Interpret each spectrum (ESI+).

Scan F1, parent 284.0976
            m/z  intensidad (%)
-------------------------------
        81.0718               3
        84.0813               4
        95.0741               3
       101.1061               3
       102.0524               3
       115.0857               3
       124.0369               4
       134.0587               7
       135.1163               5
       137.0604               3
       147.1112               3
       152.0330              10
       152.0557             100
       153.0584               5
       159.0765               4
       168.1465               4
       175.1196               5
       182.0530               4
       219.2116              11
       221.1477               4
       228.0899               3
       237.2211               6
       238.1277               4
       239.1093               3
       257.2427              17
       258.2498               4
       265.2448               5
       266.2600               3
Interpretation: Best ion formula, uncertain: C10H14N5O5+. Retention 0.7 min.
Candidates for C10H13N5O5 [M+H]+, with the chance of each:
Guanosine, Nc1nc2c(ncn2C2OC(CO)C(O)C2O)c(=O)[nH]1, p=0.10
none of these, p=0.90
Fragment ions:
134.0587 C8H8NO+ loss of C2H6N4O4
152.0330 C7H6NO3+ loss of C3H8N4O2
152.0557 C5H6N5O+ loss of C5H8O4

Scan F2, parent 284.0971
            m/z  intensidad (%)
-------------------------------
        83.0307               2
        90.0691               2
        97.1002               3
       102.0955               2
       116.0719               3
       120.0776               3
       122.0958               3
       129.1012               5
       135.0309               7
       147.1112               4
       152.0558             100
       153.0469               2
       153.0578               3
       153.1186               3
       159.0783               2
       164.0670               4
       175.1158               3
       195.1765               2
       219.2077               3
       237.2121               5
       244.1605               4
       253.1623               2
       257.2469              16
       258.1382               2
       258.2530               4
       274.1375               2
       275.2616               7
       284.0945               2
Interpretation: Ion C10H14N5O5+, likely [M+H]+ of C10H13N5O5; structure open. Retention 0.8 min.
Fragment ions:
152.0558 C5H6N5O+ loss of C5H8O4
284.0945 C10H14N5O5+ precursor

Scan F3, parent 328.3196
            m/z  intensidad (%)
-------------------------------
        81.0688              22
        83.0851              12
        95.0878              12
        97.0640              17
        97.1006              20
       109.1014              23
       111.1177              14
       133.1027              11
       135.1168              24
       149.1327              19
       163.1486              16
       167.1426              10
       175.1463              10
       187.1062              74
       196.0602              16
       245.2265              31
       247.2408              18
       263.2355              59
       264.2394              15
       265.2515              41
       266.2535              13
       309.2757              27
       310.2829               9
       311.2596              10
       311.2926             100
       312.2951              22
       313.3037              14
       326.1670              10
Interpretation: Ion C20H42NO2+, likely [M+NH4]+ of C20H38O2; structure open. Retention 0.8 min.
Fragment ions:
81.0688 C6H9+
83.0851 C6H11+
97.0640 C6H9O+
97.1006 C7H13+
109.1014 C8H13+
111.1177 C8H15+
135.1168 C10H15+ loss of C10H27NO2
149.1327 C11H17+ loss of C9H25NO2
163.1486 C12H19+ loss of C8H23NO2
167.1426 C11H19O+ loss of C9H23NO
175.1463 C13H19+ loss of C7H23NO2
247.2408 C18H31+ loss of C2H11NO2
265.2515 C18H33O+ loss of C2H9NO
311.2926 C20H39O2+ loss of NH3

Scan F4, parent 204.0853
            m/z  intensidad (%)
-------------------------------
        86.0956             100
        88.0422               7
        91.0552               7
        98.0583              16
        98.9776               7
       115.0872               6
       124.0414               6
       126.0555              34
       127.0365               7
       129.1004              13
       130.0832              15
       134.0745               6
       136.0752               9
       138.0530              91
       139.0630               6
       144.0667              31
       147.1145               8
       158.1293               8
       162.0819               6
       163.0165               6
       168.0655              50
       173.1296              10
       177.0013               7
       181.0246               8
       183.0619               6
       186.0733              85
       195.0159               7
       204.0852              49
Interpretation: Tentatively N-acetylglucosamine, CC(=O)NC1C(O)OC(CO)C(O)C1O or a related isomer (C8H15NO6, [M+H-H2O]+). Likely class: Organooxygen compounds. Retention 0.7 min.
Candidates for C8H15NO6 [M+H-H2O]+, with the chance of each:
N-acetylglucosamine, CC(=O)NC1C(O)OC(CO)C(O)C1O, p=0.09
N-Acetyl-D-Mannosamine, CC(=O)NC(C=O)C(O)C(O)C(O)CO, p=0.09
none of these, p=0.82
Fragment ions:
86.0956 C5H12N+ loss of C3H2O5
91.0552 C7H7+ loss of CH7NO5
98.0583 C5H8NO+ loss of C3H6O4
126.0555 C6H8NO2+ loss of C2H6O3
138.0530 C7H8NO2+ loss of CH6O3
168.0655 C8H10NO3+ loss of 2 H2O
186.0733 C8H12NO4+ loss of H2O
204.0852 C8H14NO5+ precursor

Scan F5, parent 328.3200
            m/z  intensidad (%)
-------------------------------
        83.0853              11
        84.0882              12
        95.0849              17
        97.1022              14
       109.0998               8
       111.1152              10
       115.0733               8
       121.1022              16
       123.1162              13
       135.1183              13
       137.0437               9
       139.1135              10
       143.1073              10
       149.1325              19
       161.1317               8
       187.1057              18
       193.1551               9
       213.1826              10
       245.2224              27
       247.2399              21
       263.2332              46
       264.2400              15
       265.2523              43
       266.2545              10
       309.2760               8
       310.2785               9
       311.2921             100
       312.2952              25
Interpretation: Ion C20H42NO2+, likely [M+NH4]+ of C20H38O2; structure open. Retention 0.7 min.
Fragment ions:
83.0853 C6H11+
95.0849 C7H11+
97.1022 C7H13+
109.0998 C8H13+
111.1152 C8H15+
115.0733 C6H11O2+
121.1022 C9H13+
123.1162 C9H15+
143.1073 C8H15O2+ loss of C12H27N
149.1325 C11H17+ loss of C9H25NO2
161.1317 C12H17+ loss of C8H25NO2
213.1826 C13H25O2+ loss of C7H17N
247.2399 C18H31+ loss of C2H11NO2
265.2523 C18H33O+ loss of C2H9NO
311.2921 C20H39O2+ loss of NH3

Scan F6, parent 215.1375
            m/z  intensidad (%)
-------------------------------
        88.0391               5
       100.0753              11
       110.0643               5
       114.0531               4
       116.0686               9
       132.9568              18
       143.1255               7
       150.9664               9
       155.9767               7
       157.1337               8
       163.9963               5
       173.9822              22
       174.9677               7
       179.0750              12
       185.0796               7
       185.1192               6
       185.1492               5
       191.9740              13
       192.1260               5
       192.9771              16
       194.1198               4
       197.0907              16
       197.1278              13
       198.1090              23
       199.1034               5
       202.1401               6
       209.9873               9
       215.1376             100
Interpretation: Best ion formula, uncertain: C10H19N2O3+. A better scan would help confirm this. Retention 0.7 min.

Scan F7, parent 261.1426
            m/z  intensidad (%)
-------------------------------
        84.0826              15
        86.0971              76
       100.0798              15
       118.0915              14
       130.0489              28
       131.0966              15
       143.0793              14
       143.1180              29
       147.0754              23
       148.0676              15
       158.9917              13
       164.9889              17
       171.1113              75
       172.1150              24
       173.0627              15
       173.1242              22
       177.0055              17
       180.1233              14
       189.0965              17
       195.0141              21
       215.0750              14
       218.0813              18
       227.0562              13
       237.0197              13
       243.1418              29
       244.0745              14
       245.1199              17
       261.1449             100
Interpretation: Best ion formula, uncertain: C11H21N2O5+. A better scan would help confirm this. Retention 0.7 min.

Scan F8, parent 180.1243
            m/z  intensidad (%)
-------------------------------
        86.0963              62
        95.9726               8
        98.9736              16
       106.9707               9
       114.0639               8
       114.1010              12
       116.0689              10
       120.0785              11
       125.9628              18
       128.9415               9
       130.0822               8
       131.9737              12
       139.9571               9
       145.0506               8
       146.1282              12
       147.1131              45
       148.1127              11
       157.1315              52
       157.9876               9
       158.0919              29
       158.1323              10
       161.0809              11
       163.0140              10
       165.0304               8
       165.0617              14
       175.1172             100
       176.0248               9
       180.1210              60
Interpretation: Fragments with one fitting formula: 86.0963 C5H12N+. Often a marker: 86.0963 (leucine or isoleucine immonium); isomers are possible. Retention 0.8 min.

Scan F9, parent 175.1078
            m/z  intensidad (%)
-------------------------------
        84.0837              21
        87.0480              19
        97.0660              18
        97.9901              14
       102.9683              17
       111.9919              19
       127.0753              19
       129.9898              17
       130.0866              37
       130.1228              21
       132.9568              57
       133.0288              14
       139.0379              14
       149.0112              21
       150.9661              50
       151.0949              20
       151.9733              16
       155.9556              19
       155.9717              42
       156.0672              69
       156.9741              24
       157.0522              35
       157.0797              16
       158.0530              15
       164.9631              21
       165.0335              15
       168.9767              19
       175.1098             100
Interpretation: Best ion formula, uncertain: C7H15N2O3+. A better scan would help confirm this. Retention 0.7 min.

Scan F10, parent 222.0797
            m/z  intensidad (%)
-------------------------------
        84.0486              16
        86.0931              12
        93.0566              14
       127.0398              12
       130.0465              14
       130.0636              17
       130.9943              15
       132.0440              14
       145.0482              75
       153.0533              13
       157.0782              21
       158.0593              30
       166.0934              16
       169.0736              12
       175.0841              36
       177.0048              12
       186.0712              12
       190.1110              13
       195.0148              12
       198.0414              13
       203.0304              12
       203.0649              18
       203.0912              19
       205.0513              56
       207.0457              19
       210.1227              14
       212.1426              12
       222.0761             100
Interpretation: Ranked ion formulas (unconfirmed): C8H16NO4S+ 0.36. Retention 0.7 min.

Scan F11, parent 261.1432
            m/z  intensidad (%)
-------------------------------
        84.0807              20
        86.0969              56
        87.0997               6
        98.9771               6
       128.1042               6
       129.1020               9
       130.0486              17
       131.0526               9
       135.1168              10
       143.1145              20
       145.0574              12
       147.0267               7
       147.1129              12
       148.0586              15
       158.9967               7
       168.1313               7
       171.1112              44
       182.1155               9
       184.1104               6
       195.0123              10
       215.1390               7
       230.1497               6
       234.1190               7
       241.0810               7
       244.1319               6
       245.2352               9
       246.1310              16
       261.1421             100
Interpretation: Ion C11H21N2O5+, likely [M+H]+ of C11H20N2O5; structure open. Likely class: Carboxylic acids and derivatives. Retention 0.8 min.
Fragment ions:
84.0807 C5H10N+ loss of C6H11NO5
86.0969 C5H12N+ loss of C6H9NO5
129.1020 C6H13N2O+ loss of C5H8O4
130.0486 C5H8NO3+ loss of C6H13NO2
135.1168 C10H15+ loss of CH6N2O5
147.0267 C5H7O5+ loss of C6H14N2
147.1129 C6H15N2O2+ loss of C5H6O3
148.0586 C5H10NO4+ loss of C6H11NO
171.1112 C8H15N2O2+ loss of C3H6O3
182.1155 C10H16NO2+ loss of CH5NO3
215.1390 C10H19N2O3+ loss of CH2O2
261.1421 C11H21N2O5+ precursor

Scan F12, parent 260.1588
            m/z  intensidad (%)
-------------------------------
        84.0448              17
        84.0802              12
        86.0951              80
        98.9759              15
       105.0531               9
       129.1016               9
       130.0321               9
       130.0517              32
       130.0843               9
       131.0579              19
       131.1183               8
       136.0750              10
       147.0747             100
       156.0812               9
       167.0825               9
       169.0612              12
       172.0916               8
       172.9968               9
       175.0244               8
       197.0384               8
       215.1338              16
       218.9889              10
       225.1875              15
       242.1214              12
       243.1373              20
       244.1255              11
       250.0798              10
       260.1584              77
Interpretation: Best ion formula, uncertain: C11H22N3O4+. Likely class: Carboxylic acids and derivatives. Retention 0.7 min.
Candidates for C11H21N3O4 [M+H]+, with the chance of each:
leucyl-glutamine, CC(C)CC(N)C(=O)NC(CCC(N)=O)C(=O)O, p=0.21
Leucyl-Gamma-glutamate, CC(C)CC(N)C(=O)NC(=O)CCC(N)C(=O)O, p=0.03
none of these, p=0.76
Fragment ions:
84.0448 C4H6NO+ loss of C7H16N2O3
84.0802 C5H10N+ loss of C6H12N2O4
86.0951 C5H12N+ loss of C6H10N2O4
105.0531 C4H9O3+ loss of C7H13N3O
129.1016 C6H13N2O+ loss of C5H9NO3
130.0843 C6H12NO2+ loss of C5H10N2O2
131.1183 C6H15N2O+ loss of C5H7NO3
136.0750 C8H10NO+ loss of C3H12N2O3
147.0747 C5H11N2O3+ loss of C6H11NO
167.0825 C8H11N2O2+ loss of C3H11NO2
244.1255 C10H18N3O4+ loss of CH4
260.1584 C11H22N3O4+ precursor

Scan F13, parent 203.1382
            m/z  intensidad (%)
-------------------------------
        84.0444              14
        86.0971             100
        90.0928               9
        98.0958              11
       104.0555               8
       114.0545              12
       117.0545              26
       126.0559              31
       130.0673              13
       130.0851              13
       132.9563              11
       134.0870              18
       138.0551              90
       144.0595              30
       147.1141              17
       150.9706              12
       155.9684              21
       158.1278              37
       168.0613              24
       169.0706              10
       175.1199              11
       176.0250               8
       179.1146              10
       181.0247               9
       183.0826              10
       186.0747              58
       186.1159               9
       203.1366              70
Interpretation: Best ion formula, uncertain: C9H19N2O3+. Retention 0.7 min.

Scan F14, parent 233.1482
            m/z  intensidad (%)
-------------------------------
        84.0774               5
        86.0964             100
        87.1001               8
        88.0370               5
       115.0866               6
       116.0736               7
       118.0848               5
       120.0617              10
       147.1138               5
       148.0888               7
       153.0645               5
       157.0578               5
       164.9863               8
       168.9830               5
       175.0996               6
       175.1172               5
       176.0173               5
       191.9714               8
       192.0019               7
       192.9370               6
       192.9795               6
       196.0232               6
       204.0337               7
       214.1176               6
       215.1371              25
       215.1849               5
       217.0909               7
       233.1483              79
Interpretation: Ion C10H21N2O4+, likely [M+H]+ of C10H20N2O4; structure open. Likely class: Carboxylic acids and derivatives. Retention 0.7 min.
Fragment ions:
86.0964 C5H12N+ loss of C5H9NO4
115.0866 C5H11N2O+ loss of C5H10O3
118.0848 C5H12NO2+ loss of C5H9NO2
147.1138 C6H15N2O2+ loss of C4H6O2
153.0645 C7H9N2O2+ loss of C3H12O2
215.1371 C10H19N2O3+ loss of H2O
233.1483 C10H21N2O4+ precursor

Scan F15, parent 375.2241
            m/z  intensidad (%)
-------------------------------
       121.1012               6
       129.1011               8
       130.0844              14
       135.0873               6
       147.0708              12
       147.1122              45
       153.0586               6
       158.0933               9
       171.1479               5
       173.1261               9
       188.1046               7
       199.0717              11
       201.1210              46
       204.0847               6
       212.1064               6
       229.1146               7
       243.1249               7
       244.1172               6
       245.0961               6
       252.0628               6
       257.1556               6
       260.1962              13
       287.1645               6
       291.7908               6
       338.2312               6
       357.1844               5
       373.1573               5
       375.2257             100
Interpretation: Best ion formula, uncertain: C16H31N4O6+. A better scan would help confirm this. Retention 0.7 min.
Candidates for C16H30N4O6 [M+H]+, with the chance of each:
aspartylisoleucyllysine, CCC(C)C(NC(=O)C(N)CC(=O)O)C(=O)NC(CCCCN)C(=O)O, p=0.13
aspartylleucyllysine, CC(C)CC(NC(=O)C(N)CC(=O)O)C(=O)NC(CCCCN)C(=O)O, p=0.05
none of these, p=0.82
Fragment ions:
121.1012 C9H13+
129.1011 C6H13N2O+
147.1122 C6H15N2O2+
171.1479 C9H19N2O+
173.1261 C8H17N2O2+
199.0717 C8H11N2O4+ loss of C8H20N2O2
201.1210 C9H17N2O3+ loss of C7H14N2O3
204.0847 C8H14NO5+ loss of C8H17N3O
212.1064 C14H14NO+ loss of C2H17N3O5
229.1146 C5H17N4O6+ loss of C11H14
243.1249 C13H15N4O+ loss of C3H16O5
244.1172 C11H18NO5+ loss of C5H13N3O
260.1962 C12H26N3O3+ loss of C4H5NO3
375.2257 C16H31N4O6+ precursor

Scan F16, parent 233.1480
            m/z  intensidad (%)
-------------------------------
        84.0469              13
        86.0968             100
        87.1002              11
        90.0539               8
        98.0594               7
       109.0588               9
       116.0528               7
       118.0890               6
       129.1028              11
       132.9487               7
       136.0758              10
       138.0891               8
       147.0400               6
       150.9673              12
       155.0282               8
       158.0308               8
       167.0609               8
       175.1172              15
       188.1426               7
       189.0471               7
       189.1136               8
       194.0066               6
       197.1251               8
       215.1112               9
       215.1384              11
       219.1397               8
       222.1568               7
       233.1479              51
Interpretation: Ion C10H21N2O4+, likely [M+H]+ of C10H20N2O4; structure open. Likely class: Carboxylic acids and derivatives. Retention 0.8 min.
Fragment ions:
86.0968 C5H12N+ loss of C5H9NO4
90.0539 C3H8NO2+ loss of C7H13NO2
98.0594 C5H8NO+ loss of C5H13NO3
109.0588 C2H9N2O3+ loss of C8H12O
129.1028 C6H13N2O+ loss of C4H8O3
136.0758 C8H10NO+ loss of C2H11NO3
138.0891 C8H12NO+ loss of C2H9NO3
147.0400 C4H7N2O4+ loss of C6H14
215.1384 C10H19N2O3+ loss of H2O
233.1479 C10H21N2O4+ precursor

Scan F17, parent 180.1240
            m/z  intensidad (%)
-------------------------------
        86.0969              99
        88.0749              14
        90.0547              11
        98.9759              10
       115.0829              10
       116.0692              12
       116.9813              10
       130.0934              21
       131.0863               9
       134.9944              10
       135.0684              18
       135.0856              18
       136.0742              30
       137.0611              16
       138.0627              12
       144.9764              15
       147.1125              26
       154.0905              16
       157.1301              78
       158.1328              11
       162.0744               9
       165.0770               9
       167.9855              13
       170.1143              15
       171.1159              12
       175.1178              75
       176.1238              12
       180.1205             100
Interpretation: Fragments with one fitting formula: 90.0547 C3H8NO2+, 88.0749 C4H10NO+, 86.0969 C5H12N+. Often a marker: 86.0969 (leucine or isoleucine immonium); isomers are possible. Retention 0.8 min.

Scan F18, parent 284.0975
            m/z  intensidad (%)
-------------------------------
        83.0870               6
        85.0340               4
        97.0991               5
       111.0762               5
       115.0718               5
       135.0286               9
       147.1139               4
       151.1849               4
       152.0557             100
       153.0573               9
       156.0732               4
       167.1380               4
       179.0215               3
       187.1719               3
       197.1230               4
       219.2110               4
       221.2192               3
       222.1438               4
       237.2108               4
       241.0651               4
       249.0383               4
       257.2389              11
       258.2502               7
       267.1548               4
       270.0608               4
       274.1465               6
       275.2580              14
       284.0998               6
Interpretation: Ion C10H14N5O5+, likely [M+H]+ of C10H13N5O5; structure open. Retention 0.8 min.
Fragment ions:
97.0991 C7H13+ loss of C3HN5O5
152.0557 C5H6N5O+ loss of C5H8O4
284.0998 C10H14N5O5+ precursor

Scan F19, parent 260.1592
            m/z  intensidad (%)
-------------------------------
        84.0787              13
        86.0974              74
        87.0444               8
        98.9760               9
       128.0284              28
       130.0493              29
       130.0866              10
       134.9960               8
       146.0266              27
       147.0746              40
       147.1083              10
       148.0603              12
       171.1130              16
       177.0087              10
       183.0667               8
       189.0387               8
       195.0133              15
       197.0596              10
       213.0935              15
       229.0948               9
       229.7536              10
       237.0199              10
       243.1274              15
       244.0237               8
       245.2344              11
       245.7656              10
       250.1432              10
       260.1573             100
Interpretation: Best ion formula, uncertain: C11H22N3O4+. Retention 0.7 min.

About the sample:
Species: Mus musculus
Mass spectrometer: maXis
Antibiotics: none
Strain: C57Bl/6
Health: NASH, obesity, HCC
Time: 11 months
Method: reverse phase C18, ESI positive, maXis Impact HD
Genotype: wild type
Treatment: high-fat diet
Extract: ethanol-water (9:1)
Material: feces
Title: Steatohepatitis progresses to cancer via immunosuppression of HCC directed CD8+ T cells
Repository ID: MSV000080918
